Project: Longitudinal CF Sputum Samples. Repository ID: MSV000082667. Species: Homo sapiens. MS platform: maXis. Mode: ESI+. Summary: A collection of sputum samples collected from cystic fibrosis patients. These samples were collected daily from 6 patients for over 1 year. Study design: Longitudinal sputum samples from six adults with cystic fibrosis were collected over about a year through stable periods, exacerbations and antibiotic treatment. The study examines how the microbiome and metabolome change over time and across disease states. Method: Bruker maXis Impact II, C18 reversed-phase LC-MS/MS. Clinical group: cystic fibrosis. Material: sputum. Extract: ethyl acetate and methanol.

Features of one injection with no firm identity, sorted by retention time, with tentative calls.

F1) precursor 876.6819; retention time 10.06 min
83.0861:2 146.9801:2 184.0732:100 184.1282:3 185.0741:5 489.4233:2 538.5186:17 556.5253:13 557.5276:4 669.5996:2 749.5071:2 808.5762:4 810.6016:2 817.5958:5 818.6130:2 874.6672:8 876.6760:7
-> Likely the lipid PC O-44:6 (C52H94NO7P, [M+H]+).
Fragment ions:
  876.6760 C52H95NO7P+ (precursor)
  538.5186 C34H68NO3+

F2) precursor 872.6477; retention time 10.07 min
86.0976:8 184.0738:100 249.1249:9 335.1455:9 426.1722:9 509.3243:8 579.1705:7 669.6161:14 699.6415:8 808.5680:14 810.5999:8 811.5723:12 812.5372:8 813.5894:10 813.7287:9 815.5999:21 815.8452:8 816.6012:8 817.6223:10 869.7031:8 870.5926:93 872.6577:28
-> The ion is C50H92NNaO7P+. This ion alone may not settle the call.

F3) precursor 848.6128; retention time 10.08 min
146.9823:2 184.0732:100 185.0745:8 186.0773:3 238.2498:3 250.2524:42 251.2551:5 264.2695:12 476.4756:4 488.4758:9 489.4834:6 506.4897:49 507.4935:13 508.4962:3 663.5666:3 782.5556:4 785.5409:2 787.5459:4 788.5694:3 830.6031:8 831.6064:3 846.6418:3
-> Best ion formula, uncertain: C49H87NO8P+.
Fragment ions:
  830.6031 C49H85NO7P+
  506.4897 C33H64NO2+
  250.2524 C17H32N+

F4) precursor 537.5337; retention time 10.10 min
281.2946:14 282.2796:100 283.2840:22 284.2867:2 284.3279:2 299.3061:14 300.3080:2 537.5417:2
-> Tentatively N-[2-(hexadecanoylamino)ethyl]hexadecanamide, CCCCCCCCCCCCCCCC(=O)NCCNC(=O)CCCCCCCCCCCCCCC or a related isomer (C34H68N2O2, [M+H]+). Likely class: Fatty Acyls.
Fragment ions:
  299.3061 C18H39N2O+
  282.2796 C18H36NO+
  281.2946 C18H37N2+
Ranked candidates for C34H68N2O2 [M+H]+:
  N-[2-(hexadecanoylamino)ethyl]hexadecanamide, CCCCCCCCCCCCCCCC(=O)NCCNC(=O)CCCCCCCCCCCCCCC: 0.68
  none of these: 0.32

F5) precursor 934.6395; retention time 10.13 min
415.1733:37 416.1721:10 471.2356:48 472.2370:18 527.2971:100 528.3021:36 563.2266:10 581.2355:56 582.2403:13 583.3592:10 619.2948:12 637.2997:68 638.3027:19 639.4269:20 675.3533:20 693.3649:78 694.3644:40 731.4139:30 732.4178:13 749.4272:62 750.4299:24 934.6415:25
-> Best ion formula, uncertain: C56H88NO10+. This ion alone may not settle the call.
Fragment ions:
  934.6415 C56H88NO10+ (precursor)
  749.4272 C44H61O10+
  637.2997 C36H45O10+
  583.3592 C35H51O7+
  581.2355 C32H37O10+
  527.2971 C31H43O7+
  471.2356 C27H35O7+
  415.1733 C23H27O7+

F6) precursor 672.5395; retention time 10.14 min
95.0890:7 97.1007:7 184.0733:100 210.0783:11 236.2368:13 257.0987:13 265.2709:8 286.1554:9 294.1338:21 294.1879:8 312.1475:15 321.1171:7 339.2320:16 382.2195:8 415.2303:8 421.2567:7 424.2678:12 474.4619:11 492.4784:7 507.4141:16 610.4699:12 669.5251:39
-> Small ions: 97.1007 C7H13+.

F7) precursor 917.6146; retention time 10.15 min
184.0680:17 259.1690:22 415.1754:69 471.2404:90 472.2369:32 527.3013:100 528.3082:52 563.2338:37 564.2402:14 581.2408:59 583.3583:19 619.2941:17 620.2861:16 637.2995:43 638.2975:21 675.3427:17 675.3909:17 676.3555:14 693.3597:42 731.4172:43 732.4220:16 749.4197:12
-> Best ion formula, uncertain: C56H85O10+. A better scan would help confirm this.

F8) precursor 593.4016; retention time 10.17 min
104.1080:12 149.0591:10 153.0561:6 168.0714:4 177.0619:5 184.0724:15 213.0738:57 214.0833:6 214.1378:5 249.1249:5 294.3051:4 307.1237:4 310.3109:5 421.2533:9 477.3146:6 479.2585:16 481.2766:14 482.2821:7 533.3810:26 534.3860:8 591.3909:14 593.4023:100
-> Ion C32H58NaO8+, likely [M+Na]+ of C32H58O8; structure open.
Fragment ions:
  593.4023 C32H58NaO8+ (precursor)
  533.3810 C30H54NaO6+
  481.2766 C24H42NaO8+
  479.2585 C24H40NaO8+
  421.2533 C22H38NaO6+
  214.0833 C10H14O5+•
  213.0738 C8H14NaO5+
  149.0591 C9H9O2+
Ranked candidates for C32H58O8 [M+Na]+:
  tris(2-ethylhexyl) 2-acetyloxypropane-1,2,3-tricarboxylate, CCCCC(CC)COC(=O)CC(CC(=O)OCC(CC)CCCC)(OC(C)=O)C(=O)OCC(CC)CCCC: 0.48
  none of these: 0.52

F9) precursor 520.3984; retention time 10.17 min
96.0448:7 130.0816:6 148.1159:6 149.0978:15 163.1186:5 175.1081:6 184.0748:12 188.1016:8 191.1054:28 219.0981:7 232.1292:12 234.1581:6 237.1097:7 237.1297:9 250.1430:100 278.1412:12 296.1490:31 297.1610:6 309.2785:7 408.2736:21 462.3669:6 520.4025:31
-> Best ion formula, uncertain: C31H54NO5+.
Fragment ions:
  520.4025 C31H54NO5+ (precursor)
  408.2736 C23H38NO5+
  309.2785 C20H37O2+
  296.1490 C15H22NO5+
  250.1430 C14H20NO3+
  191.1054 C12H15O2+
  96.0448 C5H6NO+

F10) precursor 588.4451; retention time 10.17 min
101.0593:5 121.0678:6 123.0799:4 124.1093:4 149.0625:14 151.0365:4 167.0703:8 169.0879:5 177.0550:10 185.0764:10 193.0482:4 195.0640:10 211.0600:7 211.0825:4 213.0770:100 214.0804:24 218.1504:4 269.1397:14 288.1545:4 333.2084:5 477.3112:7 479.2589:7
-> Best ion formula, uncertain: C32H62NO8+.
Fragment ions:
  269.1397 C17H19NO2+•
  213.0770 C13H11NO2+•
  211.0600 C10H11O5+
  195.0640 C10H11O4+
  193.0482 C10H9O4+
  177.0550 C10H9O3+
  167.0703 C9H11O3+
  101.0593 C5H9O2+

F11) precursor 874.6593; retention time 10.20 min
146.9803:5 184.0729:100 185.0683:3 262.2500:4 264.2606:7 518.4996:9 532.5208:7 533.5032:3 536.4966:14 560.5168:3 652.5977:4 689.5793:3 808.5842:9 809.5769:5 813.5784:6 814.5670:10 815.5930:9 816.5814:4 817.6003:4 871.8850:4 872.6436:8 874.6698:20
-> Tentatively the lipid PC O-44:8 (C52H90NO7P, [M+H]+). What was isolated is the M+2 isotope of that ion.

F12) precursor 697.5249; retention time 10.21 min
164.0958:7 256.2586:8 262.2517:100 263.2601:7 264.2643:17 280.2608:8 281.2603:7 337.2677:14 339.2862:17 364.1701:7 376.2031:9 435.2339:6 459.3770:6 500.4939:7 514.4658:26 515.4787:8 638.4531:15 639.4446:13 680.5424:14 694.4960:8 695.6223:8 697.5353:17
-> Tentatively the lipid SM 32:1;O2 (C37H75N2O6P, [M+Na]+). A better scan would help confirm this.
Fragment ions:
  639.4446 C33H65N2NaO6P+
  638.4531 C34H66NNaO6P+
  339.2862 C19H40NaO3+
  280.2608 C16H35NNaO+
  264.2643 C16H35NNa+
  262.2517 C18H32N+

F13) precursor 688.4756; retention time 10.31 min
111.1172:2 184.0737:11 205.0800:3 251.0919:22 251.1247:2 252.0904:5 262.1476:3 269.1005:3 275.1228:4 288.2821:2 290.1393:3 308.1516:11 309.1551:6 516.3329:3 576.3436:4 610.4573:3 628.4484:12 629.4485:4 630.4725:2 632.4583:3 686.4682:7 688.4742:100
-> Small ions: 111.1172 C8H15+.

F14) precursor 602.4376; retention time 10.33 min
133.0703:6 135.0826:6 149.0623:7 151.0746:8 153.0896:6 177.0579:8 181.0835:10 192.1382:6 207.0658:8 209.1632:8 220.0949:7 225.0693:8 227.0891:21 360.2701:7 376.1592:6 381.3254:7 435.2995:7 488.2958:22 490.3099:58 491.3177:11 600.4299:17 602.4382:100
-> Best ion formula, uncertain: C34H61NNaO6+. A better scan would help confirm this.

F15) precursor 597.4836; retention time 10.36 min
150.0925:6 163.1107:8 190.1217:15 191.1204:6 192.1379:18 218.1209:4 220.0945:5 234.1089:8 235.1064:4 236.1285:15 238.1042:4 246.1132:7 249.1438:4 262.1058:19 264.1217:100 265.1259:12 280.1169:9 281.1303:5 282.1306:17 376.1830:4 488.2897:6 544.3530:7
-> Best ion formula, uncertain: C34H65N2O6+. This ion alone may not settle the call.
Fragment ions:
  280.1169 C14H18NO5+
  264.1217 C14H18NO4+
  262.1058 C14H16NO4+
  236.1285 C13H18NO3+
  192.1379 C12H18NO+
  190.1217 C12H16NO+
  163.1107 C11H15O+

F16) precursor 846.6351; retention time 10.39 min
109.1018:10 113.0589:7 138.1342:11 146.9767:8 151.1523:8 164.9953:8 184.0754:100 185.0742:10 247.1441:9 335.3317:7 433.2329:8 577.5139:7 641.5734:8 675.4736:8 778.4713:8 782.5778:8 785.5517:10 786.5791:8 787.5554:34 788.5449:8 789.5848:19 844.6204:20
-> Likely the lipid PC O-42:7 (C50H88NO7P, [M+H]+).
Fragment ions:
  786.5791 C47H81NO6P+
  675.4736 C40H68O6P+
  433.2329 C21H38O7P+
  247.1441 C12H24O3P+
  113.0589 C6H9O2+
  109.1018 C8H13+

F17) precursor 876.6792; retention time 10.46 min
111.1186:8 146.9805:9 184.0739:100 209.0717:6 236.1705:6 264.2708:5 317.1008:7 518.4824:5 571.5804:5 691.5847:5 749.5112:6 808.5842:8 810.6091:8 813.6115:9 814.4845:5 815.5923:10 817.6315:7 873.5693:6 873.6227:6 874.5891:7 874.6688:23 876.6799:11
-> Best ion formula, uncertain: C52H95NO7P+. A better scan would help confirm this.

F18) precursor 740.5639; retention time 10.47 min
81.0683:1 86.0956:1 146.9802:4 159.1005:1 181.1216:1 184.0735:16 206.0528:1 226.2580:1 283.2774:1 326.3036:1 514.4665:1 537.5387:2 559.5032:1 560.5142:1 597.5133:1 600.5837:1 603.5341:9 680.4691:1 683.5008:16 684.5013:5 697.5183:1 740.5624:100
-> Small ions: 86.0956 C5H12N+.

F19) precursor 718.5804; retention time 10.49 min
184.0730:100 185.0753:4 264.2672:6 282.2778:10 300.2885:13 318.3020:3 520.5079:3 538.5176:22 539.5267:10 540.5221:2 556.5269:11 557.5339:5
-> Losses from the precursor: C6H10O5 to 556.5269, C6H12O6 to 538.5176.

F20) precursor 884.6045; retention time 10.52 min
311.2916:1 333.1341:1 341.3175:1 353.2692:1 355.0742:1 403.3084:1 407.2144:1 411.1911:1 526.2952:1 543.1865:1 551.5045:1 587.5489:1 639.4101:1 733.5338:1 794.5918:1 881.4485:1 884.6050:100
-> The ion is C46H87NNaO13+. Likely class: Sphingolipids. This ion alone may not settle the call.
Fragment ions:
  884.6050 C46H87NNaO13+ (precursor)
  794.5918 C46H82O10+•
  551.5045 C35H67O4+
  526.2952 C25H45NNaO9+
  403.3084 C25H41NO3+•
  353.2692 C21H37O4+

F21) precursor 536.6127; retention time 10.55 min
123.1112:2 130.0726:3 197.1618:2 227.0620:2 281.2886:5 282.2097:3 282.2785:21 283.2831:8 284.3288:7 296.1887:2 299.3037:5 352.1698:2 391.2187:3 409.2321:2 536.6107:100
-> Best ion formula, uncertain: C37H78N+.

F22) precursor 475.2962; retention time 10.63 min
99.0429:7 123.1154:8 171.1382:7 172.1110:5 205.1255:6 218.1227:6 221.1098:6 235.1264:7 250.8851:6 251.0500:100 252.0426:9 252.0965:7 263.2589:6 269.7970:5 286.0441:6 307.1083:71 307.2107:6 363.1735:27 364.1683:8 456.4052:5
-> The ion is C28H44O4P+. A better scan would help confirm this.
